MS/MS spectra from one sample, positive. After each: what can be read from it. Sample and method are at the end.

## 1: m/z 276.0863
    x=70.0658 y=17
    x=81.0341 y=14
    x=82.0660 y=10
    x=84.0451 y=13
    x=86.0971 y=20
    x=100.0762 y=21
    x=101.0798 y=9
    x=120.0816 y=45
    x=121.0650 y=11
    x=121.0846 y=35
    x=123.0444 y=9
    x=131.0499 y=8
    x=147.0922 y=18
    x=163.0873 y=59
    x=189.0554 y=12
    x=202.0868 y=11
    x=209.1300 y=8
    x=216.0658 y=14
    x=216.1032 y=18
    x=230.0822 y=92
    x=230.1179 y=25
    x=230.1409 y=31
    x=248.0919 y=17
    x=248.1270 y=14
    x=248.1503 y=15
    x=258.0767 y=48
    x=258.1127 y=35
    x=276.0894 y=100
C14H14NO5+; most likely C14H13NO5 as [M+H]+. No structure assigned. Confidence 0.84. tR 534 s.

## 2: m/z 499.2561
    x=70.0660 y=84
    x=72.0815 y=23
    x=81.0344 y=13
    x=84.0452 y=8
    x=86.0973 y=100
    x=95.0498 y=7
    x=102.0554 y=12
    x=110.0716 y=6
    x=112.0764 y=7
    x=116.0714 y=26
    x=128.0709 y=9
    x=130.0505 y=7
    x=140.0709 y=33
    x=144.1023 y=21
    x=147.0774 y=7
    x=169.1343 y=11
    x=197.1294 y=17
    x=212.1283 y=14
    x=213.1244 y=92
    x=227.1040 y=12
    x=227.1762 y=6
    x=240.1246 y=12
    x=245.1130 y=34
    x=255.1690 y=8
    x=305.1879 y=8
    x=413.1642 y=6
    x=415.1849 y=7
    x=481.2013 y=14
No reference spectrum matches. Formula candidates: C29H36N2NaO4+ (score 0.09, explains 90%). Small ions: 144.1023 C7H14NO2+, 140.0709 C7H10NO2+, 116.0714 C5H10NO2+, 102.0554 C4H8NO2+, 86.0973 C5H12N+, 81.0344 C5H5O+, 72.0815 C4H10N+, 70.0660 C4H8N+. Possible markers: 86.0973 (leucine or isoleucine immonium), 70.0660 (proline immonium). tR 535 s.

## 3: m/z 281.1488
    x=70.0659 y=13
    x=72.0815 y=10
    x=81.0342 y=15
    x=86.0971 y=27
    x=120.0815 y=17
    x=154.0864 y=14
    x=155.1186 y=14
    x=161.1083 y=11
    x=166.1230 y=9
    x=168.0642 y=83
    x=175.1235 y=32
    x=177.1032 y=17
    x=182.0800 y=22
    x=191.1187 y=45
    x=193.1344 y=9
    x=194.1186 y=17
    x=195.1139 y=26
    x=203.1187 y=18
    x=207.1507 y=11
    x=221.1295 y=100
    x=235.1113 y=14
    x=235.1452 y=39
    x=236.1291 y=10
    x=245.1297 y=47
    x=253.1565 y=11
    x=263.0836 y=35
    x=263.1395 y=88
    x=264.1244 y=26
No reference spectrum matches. No formula scored well. Neutral losses: H2O to 263.1395, 2 H2O to 245.1297, CH2O2 to 235.1452, C2H4O2 to 221.1295. Small ions: 161.1083 C10H13N2+, 155.1186 C8H15N2O+, 120.0815 C8H10N+, 86.0971 C5H12N+, 81.0342 C5H5O+, 72.0815 C4H10N+, 70.0659 C4H8N+. Possible markers: 120.0815 (phenylalanine immonium), 86.0971 (leucine or isoleucine immonium). tR 534 s.

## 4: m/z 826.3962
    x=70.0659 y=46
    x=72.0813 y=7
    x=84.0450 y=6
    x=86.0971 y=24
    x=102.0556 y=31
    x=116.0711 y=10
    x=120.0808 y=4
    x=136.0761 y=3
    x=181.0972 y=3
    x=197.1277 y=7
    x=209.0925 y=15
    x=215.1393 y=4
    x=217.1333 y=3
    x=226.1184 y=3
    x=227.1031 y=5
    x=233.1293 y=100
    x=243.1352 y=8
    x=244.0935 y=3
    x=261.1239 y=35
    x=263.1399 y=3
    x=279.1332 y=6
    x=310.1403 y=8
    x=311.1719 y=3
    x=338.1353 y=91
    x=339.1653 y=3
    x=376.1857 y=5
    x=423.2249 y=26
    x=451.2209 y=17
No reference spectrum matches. No formula scored well. Small ions: 116.0711 C5H10NO2+, 102.0556 C4H8NO2+, 86.0971 C5H12N+, 84.0450 C4H6NO+, 72.0813 C4H10N+, 70.0659 C4H8N+. Possible markers: 86.0971 (leucine or isoleucine immonium), 70.0659 (proline immonium). tR 534 s.

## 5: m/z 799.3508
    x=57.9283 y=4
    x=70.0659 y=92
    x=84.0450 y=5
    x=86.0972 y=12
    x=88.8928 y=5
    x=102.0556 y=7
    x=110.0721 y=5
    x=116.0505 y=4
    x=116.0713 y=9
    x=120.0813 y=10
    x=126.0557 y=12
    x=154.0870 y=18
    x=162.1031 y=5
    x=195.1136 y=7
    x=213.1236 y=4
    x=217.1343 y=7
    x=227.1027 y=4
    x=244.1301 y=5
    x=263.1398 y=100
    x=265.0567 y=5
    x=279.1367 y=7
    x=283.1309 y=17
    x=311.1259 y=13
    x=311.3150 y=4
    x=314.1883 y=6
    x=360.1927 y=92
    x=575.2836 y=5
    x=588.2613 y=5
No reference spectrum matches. No formula scored well. Small ions: 154.0870 C8H12NO2+, 126.0557 C6H8NO2+, 120.0813 C8H10N+, 116.0713 C5H10NO2+, 110.0721 C5H8N3+, 102.0556 C4H8NO2+, 86.0972 C5H12N+, 70.0659 C4H8N+. Possible markers: 70.0659 (proline immonium). tR 533 s.

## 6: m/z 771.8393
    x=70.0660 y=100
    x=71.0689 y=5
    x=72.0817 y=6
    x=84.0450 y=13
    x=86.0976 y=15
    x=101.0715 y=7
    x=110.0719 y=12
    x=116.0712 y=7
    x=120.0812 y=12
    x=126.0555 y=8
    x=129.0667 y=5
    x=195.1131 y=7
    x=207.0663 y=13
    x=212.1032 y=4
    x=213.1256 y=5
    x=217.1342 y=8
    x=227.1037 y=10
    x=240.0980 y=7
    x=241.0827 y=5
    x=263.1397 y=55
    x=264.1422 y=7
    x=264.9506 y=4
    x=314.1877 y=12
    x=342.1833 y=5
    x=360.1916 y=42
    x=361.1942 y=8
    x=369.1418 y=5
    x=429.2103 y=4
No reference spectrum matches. No formula scored well. Small ions: 126.0555 C6H8NO2+, 120.0812 C8H10N+, 116.0712 C5H10NO2+, 110.0719 C5H8N3+, 101.0715 C4H9N2O+, 84.0450 C4H6NO+, 72.0817 C4H10N+, 70.0660 C4H8N+. Possible markers: 70.0660 (proline immonium). tR 535 s.

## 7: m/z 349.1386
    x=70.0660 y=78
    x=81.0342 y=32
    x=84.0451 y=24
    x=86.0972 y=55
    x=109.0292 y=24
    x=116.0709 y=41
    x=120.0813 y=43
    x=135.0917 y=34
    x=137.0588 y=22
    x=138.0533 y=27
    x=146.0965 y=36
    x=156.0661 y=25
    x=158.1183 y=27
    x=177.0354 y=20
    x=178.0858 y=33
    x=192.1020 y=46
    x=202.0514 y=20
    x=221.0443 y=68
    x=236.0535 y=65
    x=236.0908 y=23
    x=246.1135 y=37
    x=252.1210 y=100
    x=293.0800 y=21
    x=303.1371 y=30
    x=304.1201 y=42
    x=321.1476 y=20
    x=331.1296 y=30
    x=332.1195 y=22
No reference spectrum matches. No formula scored well. Neutral losses: H2O to 331.1296. Small ions: 158.1183 C8H16NO2+, 156.0661 C7H10NO3+, 135.0917 C8H11N2+, 120.0813 C8H10N+, 116.0709 C5H10NO2+, 86.0972 C5H12N+, 81.0342 C5H5O+, 70.0660 C4H8N+. Possible markers: 120.0813 (phenylalanine immonium), 86.0972 (leucine or isoleucine immonium), 70.0660 (proline immonium). tR 535 s.

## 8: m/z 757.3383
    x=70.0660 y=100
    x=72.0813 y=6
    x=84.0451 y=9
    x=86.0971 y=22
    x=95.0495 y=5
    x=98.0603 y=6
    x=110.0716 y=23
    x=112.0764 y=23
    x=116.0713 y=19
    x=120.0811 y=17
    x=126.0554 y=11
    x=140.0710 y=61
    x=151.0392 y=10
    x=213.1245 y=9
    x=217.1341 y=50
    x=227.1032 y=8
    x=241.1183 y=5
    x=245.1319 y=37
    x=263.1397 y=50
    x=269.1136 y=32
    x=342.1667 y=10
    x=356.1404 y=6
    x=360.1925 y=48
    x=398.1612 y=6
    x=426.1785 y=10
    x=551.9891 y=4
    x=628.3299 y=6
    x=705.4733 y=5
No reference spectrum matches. No formula scored well. Small ions: 140.0710 C7H10NO2+, 126.0554 C6H8NO2+, 120.0811 C8H10N+, 116.0713 C5H10NO2+, 112.0764 C6H10NO+, 110.0716 C5H8N3+, 86.0971 C5H12N+, 70.0660 C4H8N+. Possible markers: 120.0811 (phenylalanine immonium), 110.0716 (histidine immonium), 86.0971 (leucine or isoleucine immonium). tR 533 s.

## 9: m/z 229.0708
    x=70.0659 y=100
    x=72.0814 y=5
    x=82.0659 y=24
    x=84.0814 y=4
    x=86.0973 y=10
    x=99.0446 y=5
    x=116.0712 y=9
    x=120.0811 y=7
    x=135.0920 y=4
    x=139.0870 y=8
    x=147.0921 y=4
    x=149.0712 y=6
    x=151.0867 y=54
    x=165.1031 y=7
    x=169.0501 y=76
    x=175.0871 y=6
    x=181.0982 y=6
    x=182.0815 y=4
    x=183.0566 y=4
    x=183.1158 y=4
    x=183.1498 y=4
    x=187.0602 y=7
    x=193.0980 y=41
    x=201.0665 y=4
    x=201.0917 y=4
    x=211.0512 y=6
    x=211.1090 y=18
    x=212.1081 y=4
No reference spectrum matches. No formula scored well. Neutral losses: C2H4O2 to 169.0501. Small ions: 82.0659 C5H8N+, 70.0659 C4H8N+. Possible markers: 70.0659 (proline immonium). tR 533 s.

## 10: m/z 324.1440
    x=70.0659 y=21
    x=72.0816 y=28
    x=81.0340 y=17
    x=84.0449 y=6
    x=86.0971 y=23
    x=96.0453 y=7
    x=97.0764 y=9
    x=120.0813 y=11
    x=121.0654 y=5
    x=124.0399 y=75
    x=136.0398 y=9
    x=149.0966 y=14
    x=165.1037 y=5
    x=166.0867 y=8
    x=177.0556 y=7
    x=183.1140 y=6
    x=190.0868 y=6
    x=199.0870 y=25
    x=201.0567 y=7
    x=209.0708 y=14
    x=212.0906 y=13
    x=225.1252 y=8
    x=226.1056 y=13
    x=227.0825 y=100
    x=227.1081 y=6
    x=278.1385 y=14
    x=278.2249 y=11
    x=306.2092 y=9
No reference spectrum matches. No formula scored well. Small ions: 149.0966 C10H13O+, 124.0399 C6H6NO2+, 120.0813 C8H10N+, 97.0764 C5H9N2+, 86.0971 C5H12N+, 81.0340 C5H5O+, 72.0816 C4H10N+, 70.0659 C4H8N+. Possible markers: 86.0971 (leucine or isoleucine immonium), 70.0659 (proline immonium). tR 534 s.

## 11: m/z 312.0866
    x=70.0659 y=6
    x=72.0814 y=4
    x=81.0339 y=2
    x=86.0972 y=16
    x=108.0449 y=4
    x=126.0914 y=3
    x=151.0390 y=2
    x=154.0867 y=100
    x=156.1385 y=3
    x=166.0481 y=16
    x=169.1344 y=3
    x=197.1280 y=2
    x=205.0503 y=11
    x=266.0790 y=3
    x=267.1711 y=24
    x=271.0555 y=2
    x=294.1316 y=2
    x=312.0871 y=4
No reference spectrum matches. Formula candidates: C17H14NO5+ (score 0.95, explains 55%). If right, neutral C17H13NO5, [M+H]+. Small ions: 154.0867 C8H12NO2+, 86.0972 C5H12N+, 70.0659 C4H8N+. Possible markers: 86.0972 (leucine or isoleucine immonium). tR 533 s.

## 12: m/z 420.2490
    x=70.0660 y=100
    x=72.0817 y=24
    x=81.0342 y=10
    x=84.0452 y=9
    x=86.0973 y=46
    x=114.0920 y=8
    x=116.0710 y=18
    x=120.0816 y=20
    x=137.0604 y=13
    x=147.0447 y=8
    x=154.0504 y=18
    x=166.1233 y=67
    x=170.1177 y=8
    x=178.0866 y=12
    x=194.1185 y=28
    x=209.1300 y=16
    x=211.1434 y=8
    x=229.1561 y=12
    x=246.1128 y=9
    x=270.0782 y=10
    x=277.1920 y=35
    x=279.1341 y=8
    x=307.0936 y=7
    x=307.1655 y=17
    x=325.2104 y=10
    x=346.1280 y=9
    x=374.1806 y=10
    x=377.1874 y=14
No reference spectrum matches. Formula candidates: C22H34N3O5+ (score 0.52, explains 77%). If right, neutral C22H33N3O5, [M+H]+. Small ions: 166.1233 C10H16NO+, 154.0504 C7H8NO3+, 137.0604 C8H9O2+, 120.0816 C8H10N+, 116.0710 C5H10NO2+, 86.0973 C5H12N+, 81.0342 C5H5O+, 70.0660 C4H8N+. Possible markers: 120.0816 (phenylalanine immonium), 86.0973 (leucine or isoleucine immonium), 70.0660 (proline immonium). tR 533 s.

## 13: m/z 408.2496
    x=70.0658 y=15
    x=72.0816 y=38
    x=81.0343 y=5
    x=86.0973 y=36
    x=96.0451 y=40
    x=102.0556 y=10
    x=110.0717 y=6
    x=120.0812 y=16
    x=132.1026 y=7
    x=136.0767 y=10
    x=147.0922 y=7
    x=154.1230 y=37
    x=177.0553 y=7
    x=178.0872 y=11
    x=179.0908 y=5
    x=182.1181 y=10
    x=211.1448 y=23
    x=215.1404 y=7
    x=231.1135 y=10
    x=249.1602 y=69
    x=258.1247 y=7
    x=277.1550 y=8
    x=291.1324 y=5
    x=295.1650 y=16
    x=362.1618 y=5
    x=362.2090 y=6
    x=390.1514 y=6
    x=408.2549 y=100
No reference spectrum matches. Formula candidates: C21H34N3O5+ (score 0.20, explains 92%). Small ions: 154.1230 C9H16NO+, 136.0767 C8H10NO+, 120.0812 C8H10N+, 102.0556 C4H8NO2+, 96.0451 C5H6NO+, 86.0973 C5H12N+, 72.0816 C4H10N+, 70.0658 C4H8N+. Possible markers: 120.0812 (phenylalanine immonium), 86.0973 (leucine or isoleucine immonium), 70.0658 (proline immonium). tR 535 s.

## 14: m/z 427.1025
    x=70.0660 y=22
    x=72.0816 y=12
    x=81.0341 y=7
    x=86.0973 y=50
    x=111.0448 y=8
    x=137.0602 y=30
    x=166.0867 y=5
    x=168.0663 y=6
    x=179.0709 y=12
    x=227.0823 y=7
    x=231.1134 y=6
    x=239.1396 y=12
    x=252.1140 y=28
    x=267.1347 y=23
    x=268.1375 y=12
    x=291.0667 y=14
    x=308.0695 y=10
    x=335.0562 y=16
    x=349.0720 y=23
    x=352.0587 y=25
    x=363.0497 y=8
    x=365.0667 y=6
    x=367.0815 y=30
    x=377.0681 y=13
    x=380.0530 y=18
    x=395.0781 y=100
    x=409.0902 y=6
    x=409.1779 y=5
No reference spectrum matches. No formula scored well. Neutral losses: CH4O to 395.0781. Small ions: 168.0663 C8H10NO3+, 111.0448 C6H7O2+, 86.0973 C5H12N+, 81.0341 C5H5O+, 72.0816 C4H10N+, 70.0660 C4H8N+. Possible markers: 86.0973 (leucine or isoleucine immonium), 70.0660 (proline immonium). tR 535 s.

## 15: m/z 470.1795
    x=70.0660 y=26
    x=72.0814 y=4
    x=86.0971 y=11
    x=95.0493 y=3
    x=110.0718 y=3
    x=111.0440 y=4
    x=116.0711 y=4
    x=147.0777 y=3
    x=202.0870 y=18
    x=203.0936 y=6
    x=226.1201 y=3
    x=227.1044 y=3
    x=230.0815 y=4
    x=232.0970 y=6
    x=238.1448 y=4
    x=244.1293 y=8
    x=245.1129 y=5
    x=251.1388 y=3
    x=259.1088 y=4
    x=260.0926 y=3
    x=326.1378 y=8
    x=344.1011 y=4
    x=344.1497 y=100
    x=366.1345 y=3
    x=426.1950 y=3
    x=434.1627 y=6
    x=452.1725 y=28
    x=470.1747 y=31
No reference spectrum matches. No formula scored well. Small ions: 86.0971 C5H12N+, 70.0660 C4H8N+. Possible markers: 70.0660 (proline immonium). tR 533 s.

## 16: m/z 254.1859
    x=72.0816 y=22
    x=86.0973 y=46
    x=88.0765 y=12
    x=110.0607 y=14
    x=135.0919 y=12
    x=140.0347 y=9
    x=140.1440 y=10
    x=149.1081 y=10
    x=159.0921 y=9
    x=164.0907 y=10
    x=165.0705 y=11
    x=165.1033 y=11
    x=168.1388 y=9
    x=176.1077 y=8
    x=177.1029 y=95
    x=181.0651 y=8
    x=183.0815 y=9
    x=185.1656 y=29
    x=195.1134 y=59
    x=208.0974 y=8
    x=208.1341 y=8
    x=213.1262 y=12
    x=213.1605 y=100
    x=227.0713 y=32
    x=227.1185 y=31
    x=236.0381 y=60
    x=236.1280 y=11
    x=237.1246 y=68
Tentative composition C13H24N3O2+. Confidence 0.55. tR 534 s.

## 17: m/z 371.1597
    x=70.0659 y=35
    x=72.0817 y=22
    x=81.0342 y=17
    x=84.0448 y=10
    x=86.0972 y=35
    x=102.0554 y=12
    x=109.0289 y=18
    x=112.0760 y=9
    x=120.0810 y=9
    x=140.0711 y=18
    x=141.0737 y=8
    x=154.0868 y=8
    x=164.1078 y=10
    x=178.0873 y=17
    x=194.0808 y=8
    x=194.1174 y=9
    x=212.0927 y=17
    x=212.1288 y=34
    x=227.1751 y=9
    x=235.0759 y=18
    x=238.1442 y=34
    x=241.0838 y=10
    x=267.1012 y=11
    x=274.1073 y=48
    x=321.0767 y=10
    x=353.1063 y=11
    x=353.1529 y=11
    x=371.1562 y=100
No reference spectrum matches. No formula scored well. Small ions: 164.1078 C10H14NO+, 140.0711 C7H10NO2+, 109.0289 C6H5O2+, 102.0554 C4H8NO2+, 86.0972 C5H12N+, 84.0448 C4H6NO+, 81.0342 C5H5O+, 70.0659 C4H8N+. Possible markers: 86.0972 (leucine or isoleucine immonium), 84.0448 (glutamate or glutamine fragment), 70.0659 (proline immonium). tR 534 s.

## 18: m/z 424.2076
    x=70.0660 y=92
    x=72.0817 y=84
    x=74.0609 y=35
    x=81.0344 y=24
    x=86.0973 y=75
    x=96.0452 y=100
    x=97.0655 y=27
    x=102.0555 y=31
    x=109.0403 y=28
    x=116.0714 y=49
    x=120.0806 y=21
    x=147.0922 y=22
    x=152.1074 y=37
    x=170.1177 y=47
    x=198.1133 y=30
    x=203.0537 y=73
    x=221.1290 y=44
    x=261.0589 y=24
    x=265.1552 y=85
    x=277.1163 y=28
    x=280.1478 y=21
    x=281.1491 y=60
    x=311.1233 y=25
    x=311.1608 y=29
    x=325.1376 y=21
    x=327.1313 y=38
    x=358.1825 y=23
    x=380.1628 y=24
Tentative composition C20H30N3O7+. Confidence 0.51. tR 534 s.

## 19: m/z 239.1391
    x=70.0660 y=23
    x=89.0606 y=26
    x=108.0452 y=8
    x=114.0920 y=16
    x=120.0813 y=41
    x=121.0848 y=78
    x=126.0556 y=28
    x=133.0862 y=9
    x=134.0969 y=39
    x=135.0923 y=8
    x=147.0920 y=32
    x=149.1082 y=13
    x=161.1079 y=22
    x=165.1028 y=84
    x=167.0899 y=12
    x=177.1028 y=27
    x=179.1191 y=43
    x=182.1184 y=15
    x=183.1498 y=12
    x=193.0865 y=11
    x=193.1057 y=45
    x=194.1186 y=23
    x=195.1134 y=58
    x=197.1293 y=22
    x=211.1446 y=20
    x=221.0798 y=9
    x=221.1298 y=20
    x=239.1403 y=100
Tentative composition C12H19N2O3+. Confidence 0.84. tR 534 s.

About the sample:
Source given for the study: cereal vinegar sediment (food)
Mass spectrometer: Q Exactive HF-X
Preparation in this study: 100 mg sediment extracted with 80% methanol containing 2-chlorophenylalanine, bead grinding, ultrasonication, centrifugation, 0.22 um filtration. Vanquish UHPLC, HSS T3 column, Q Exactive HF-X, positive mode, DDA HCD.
Study design: Untargeted LC-MS/MS profiling of the metabolite composition of cereal vinegar sediment, a precipitate from traditional grain vinegar. Runs are replicate extracts of the same sediment in positive mode; the hepatoprotective mouse study is not part of these runs.
Material: cereal vinegar sediment
Extract: 80% methanol
Method: positive mode, HSS T3, Q Exactive HF-X
Dataset: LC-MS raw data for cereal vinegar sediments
Keywords: cereal vinegar sediment, LC-MS
